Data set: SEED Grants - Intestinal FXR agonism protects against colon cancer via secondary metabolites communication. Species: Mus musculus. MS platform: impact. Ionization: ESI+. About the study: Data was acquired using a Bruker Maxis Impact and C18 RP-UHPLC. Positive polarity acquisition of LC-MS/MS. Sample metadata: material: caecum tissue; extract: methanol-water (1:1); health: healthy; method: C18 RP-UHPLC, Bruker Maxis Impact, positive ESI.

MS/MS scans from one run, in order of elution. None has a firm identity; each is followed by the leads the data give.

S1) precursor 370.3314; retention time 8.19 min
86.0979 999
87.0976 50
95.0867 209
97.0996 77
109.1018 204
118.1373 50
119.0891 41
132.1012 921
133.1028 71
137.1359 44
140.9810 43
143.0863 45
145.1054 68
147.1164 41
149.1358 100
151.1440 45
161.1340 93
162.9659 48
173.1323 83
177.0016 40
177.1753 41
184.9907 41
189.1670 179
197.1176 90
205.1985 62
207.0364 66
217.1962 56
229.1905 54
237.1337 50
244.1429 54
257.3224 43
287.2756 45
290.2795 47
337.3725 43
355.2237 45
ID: Ion formula C22H44NO3+; adduct and structure open.

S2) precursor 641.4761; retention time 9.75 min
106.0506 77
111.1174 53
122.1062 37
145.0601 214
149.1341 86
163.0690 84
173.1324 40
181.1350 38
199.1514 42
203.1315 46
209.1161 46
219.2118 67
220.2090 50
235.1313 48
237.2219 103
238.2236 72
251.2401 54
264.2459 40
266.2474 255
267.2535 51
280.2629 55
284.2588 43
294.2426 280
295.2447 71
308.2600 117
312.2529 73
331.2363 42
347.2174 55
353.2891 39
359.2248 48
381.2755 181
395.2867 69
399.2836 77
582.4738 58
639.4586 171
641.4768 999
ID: Small ions: 173.1324 C13H17+, 111.1174 C8H15+. No formula scored well. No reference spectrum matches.

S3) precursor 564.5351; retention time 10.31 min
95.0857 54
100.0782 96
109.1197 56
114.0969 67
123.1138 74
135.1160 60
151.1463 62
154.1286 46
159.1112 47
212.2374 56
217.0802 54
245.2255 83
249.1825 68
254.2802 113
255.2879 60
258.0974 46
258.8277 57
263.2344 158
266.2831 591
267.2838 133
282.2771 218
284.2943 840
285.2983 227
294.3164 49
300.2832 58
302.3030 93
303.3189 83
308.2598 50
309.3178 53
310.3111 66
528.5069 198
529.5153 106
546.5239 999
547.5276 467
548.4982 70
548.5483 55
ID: Precursor loses H2O to 546.5239. Candidate ion formulas, none certain: C36H70NO3+, score 0.91. If right, neutral C36H69NO3, [M+H]+. If C36H70NO3+: assigned ions: 546.5239 C36H68NO2+, 310.3111 C20H40NO+, 294.3164 C20H40N+, 284.2943 C18H38NO+, 266.2831 C18H36N+, 245.2255 C18H29+, 212.2374 C14H30N+, 135.1160 C10H15+, 95.0857 C7H11+. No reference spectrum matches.

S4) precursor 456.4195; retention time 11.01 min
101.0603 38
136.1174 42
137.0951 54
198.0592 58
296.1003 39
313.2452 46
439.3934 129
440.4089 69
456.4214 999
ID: Best ion formula, uncertain: C31H54NO+.
